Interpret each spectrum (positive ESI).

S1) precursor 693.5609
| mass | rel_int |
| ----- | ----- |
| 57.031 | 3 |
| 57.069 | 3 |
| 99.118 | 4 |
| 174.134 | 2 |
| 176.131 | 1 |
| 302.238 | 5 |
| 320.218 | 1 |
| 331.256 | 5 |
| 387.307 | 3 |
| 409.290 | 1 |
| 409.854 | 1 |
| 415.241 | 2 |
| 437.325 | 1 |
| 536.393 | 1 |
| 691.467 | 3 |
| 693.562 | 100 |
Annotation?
Best ion formula, uncertain: C40H78NaO7+. This scan alone may not settle the call. Retention 212 s.

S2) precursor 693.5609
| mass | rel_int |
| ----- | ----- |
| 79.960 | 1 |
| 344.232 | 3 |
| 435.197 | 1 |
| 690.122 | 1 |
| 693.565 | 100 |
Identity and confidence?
Likely formula C40H78O7 ([M+Na]+, ion C40H78NaO7+). This scan alone may not settle the call. Retention 212 s.

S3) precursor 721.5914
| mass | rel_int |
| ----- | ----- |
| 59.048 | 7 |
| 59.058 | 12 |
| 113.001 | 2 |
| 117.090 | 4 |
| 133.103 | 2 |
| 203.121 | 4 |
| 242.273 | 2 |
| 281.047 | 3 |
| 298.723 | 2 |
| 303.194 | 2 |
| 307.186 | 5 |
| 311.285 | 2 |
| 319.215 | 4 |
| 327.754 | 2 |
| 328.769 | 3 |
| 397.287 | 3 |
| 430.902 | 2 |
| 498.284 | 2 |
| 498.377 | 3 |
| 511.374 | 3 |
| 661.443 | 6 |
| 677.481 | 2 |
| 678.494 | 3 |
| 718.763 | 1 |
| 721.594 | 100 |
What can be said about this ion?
Best ion formula, uncertain: C51H77O2+. This scan alone may not settle the call. Retention 205 s.

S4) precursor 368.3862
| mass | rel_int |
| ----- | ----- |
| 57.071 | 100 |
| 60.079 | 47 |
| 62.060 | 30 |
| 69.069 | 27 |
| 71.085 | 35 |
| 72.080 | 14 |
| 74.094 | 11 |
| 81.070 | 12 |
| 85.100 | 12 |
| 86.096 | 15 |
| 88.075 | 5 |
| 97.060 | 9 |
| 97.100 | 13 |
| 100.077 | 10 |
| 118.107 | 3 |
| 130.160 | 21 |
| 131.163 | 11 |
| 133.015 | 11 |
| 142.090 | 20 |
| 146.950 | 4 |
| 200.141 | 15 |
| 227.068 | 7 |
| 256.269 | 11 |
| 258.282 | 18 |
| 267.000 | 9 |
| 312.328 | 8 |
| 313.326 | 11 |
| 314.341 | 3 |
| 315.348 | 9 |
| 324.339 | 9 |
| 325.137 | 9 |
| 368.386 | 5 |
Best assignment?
Likely formula C24H49NO ([M+H]+, ion C24H50NO+). This scan alone may not settle the call. Retention 206 s.
Peaks:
  57.071: C4H9+
  62.060: C2H8NO+
  69.069: C5H9+
  71.085: C5H11+
  72.080: C4H10N+
  81.070: C6H9+
  85.100: C6H13+
  86.096: C5H12N+
  88.075: C4H10NO+
  97.100: C7H13+
  100.077: C5H10NO+
  312.328: C20H42NO+ (loss of C4H8)
  368.386: precursor

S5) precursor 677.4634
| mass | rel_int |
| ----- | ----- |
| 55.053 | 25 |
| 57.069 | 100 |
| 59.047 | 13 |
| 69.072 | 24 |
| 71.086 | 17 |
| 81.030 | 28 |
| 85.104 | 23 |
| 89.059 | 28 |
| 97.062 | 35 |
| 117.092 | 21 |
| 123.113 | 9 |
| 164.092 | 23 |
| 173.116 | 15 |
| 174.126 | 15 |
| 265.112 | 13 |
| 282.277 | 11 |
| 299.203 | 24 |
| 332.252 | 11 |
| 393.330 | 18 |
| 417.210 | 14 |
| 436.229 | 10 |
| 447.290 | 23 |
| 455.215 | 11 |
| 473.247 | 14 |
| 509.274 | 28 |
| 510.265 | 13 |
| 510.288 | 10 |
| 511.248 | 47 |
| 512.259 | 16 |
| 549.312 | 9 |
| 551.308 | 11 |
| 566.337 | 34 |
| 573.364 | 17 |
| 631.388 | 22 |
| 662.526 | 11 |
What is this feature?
Low-mass fragments fit 117.092 C6H13O2+, 89.059 C4H9O2+, 71.086 C5H11+, 57.069 C4H9+, 55.053 C4H7+. No confident formula. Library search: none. Retention 209 s.

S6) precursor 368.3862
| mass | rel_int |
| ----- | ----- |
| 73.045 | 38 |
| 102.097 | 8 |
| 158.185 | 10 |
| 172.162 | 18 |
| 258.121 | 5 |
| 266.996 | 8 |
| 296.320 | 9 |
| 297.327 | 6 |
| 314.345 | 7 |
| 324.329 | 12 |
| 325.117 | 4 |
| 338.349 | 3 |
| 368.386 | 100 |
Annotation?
The ion is C24H50NO+. This scan alone may not settle the call. Retention 206 s.

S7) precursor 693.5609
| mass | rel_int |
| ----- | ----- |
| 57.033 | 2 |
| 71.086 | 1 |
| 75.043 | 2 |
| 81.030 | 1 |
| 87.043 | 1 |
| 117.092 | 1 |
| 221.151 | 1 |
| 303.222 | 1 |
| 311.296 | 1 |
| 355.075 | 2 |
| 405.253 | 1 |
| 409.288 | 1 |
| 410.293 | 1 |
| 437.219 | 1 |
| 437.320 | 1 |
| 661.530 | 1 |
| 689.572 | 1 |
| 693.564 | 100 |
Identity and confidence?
Likely formula C40H78O7 ([M+Na]+, ion C40H78NaO7+). This scan alone may not settle the call. Retention 210 s.
Peaks:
  57.033: C3H5O+
  71.086: C5H11+
  75.043: C3H7O2+
  81.030: C3H6NaO+
  87.043: C4H7O2+
  117.092: C6H13O2+
  311.296: C20H39O2+
  409.288: C22H42NaO5+
  437.320: C24H46NaO5+
  661.530: C39H74NaO6+ (loss of CH4O)
  693.564: precursor

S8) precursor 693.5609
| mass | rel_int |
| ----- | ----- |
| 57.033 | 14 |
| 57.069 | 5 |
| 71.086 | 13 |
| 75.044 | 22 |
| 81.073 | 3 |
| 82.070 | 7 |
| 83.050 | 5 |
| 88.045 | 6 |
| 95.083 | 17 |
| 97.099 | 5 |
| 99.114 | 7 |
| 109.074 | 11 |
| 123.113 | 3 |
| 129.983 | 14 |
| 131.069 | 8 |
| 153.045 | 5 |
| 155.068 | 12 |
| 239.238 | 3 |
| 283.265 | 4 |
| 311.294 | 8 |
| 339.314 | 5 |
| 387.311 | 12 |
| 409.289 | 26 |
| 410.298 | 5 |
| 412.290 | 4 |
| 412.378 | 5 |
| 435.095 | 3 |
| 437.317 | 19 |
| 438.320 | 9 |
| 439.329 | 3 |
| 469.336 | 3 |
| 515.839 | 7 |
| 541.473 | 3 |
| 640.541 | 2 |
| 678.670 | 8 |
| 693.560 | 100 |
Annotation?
Likely formula C40H78O7 ([M+Na]+, ion C40H78NaO7+). This scan alone may not settle the call. Retention 212 s.
Peaks:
  57.033: C3H5O+
  57.069: C4H9+
  71.086: C5H11+
  75.044: C3H7O2+
  83.050: C5H7O+
  97.099: C7H13+
  131.069: C6H11O3+
  239.238: C16H31O+
  283.265: C18H35O2+
  311.294: C20H39O2+
  387.311: C22H43O5+
  409.289: C22H42NaO5+
  693.560: precursor

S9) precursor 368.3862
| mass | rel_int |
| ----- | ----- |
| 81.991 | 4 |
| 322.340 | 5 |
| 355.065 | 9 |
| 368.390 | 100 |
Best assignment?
The ion is C24H50NO+. This scan alone may not settle the call. Retention 206 s.

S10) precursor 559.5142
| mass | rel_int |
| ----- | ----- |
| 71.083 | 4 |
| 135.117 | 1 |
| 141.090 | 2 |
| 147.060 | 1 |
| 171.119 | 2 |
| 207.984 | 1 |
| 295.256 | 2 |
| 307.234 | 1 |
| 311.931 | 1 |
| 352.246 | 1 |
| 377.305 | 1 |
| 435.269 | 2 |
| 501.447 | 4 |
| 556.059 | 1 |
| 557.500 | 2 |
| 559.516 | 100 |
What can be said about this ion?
The ion is C34H68N2NaO2+. This ion alone may not settle the call. Retention 212 s.

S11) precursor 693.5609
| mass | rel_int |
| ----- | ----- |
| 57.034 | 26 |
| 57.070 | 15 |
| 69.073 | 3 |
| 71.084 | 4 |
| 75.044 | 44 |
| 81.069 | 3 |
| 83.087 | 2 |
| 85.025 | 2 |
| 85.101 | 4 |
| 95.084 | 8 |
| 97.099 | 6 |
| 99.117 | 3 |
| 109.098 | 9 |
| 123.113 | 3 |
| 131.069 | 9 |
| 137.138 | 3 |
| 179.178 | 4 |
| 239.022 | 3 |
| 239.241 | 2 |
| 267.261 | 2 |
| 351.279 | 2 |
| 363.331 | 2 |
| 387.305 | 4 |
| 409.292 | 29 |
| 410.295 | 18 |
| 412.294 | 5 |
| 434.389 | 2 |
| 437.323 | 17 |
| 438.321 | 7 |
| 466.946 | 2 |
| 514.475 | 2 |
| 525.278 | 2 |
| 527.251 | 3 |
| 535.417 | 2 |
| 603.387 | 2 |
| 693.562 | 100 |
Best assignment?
Likely formula C40H78O7 ([M+Na]+, ion C40H78NaO7+). Retention 210 s.
Peaks:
  57.034: C3H5O+
  57.070: C4H9+
  71.084: C5H11+
  75.044: C3H7O2+
  83.087: C6H11+
  85.025: C2H6NaO2+
  85.101: C6H13+
  99.117: C7H15+
  131.069: C6H11O3+
  409.292: C22H42NaO5+
  437.323: C24H46NaO5+
  693.562: precursor

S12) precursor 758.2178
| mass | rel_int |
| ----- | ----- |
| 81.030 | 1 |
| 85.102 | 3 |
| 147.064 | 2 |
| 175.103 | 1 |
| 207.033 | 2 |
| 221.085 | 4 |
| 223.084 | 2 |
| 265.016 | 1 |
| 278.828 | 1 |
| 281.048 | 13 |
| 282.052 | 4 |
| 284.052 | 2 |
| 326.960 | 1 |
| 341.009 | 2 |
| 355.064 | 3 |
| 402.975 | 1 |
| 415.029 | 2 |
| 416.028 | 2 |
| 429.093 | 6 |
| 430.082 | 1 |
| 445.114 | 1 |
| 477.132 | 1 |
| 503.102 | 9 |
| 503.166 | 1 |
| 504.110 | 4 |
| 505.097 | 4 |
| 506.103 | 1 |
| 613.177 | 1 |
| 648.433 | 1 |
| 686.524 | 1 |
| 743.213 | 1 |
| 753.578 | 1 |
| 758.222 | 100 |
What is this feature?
Likely siloxane background ion. This scan alone may not settle the call. Retention 211 s.

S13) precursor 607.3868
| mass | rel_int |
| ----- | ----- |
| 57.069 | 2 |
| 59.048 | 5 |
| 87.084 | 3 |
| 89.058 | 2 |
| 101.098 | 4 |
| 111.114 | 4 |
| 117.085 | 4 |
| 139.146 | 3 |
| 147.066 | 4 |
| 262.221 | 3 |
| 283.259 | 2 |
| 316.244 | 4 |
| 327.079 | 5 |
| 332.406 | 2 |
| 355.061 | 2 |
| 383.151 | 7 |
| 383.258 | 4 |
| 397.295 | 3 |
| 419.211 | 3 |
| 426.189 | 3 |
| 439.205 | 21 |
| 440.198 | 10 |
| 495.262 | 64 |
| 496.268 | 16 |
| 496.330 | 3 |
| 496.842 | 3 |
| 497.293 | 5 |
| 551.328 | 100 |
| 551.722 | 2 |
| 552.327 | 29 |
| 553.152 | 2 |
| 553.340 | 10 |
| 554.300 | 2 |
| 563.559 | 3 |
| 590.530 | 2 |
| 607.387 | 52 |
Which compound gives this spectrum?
Likely formula C38H55O4P ([M+H]+, ion C38H56O4P+). Retention 208 s.
Peaks:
  59.048: C3H7O+
  439.205: C26H32O4P+ (loss of C12H24)
  495.262: C30H40O4P+ (loss of C8H16)
  551.328: C34H48O4P+ (loss of C4H8)
  553.340: C34H50O4P+ (loss of C4H6)
  607.387: precursor
Chance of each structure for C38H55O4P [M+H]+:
  CC(C)(C)c1ccc(OP(=O)(Oc2ccc(C(C)(C)C)cc2C(C)(C)C)Oc2ccc(C(C)(C)C)cc2C(C)(C)C)cc1 (in silico): 0.17
  (2-tert-butylphenyl) bis(2,4-ditert-butylphenyl) phosphate, CC(C)(C)c1ccc(OP(=O)(Oc2ccccc2C(C)(C)C)Oc2ccc(C(C)(C)C)cc2C(C)(C)C)c(C(C)(C)C)c1: 0.03
  other: 0.80

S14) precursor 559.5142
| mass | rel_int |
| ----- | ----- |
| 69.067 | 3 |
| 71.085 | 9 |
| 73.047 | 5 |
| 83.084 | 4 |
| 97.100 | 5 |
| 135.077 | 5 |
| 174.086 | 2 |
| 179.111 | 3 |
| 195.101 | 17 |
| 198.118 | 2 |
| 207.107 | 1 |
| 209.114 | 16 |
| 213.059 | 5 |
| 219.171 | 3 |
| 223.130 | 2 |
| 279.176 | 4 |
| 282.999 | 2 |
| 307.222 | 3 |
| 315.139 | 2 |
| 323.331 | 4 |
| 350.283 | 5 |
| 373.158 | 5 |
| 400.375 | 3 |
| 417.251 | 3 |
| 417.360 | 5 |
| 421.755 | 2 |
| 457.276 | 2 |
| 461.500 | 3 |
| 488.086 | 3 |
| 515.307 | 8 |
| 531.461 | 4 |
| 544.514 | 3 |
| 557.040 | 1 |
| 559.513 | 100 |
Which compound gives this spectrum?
The ion is C34H68N2NaO2+. This ion alone may not settle the call. Retention 213 s.

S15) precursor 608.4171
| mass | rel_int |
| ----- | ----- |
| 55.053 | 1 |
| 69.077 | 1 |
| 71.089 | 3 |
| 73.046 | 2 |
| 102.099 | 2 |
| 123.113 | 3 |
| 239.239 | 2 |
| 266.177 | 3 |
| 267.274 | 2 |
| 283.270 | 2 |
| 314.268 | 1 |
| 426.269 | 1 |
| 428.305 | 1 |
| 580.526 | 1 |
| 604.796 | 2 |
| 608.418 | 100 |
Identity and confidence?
Best ion formula, uncertain: C36H60NNaO3P+. This ion alone may not settle the call. Retention 214 s.

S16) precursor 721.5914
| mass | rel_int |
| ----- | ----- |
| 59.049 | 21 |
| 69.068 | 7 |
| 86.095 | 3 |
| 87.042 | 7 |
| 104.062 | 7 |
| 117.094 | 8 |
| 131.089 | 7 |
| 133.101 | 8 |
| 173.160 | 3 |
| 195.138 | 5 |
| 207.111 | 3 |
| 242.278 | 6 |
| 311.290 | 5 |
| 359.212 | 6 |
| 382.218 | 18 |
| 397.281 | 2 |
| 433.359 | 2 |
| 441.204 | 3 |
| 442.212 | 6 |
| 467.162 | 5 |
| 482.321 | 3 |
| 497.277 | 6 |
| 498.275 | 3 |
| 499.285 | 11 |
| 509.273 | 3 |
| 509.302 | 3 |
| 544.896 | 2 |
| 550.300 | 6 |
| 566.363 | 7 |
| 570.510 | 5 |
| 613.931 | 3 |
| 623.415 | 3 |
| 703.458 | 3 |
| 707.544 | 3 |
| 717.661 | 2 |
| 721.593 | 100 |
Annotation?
Low-mass fragments fit 133.101 C10H13+, 86.095 C5H12N+, 69.068 C5H9+, 59.049 C3H7O+. No confident formula. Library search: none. Retention 205 s.

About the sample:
Source: Antarctic bacteria
Acquired on: Agilent QTOF
Treatment: untreated control
Medium: M1
Data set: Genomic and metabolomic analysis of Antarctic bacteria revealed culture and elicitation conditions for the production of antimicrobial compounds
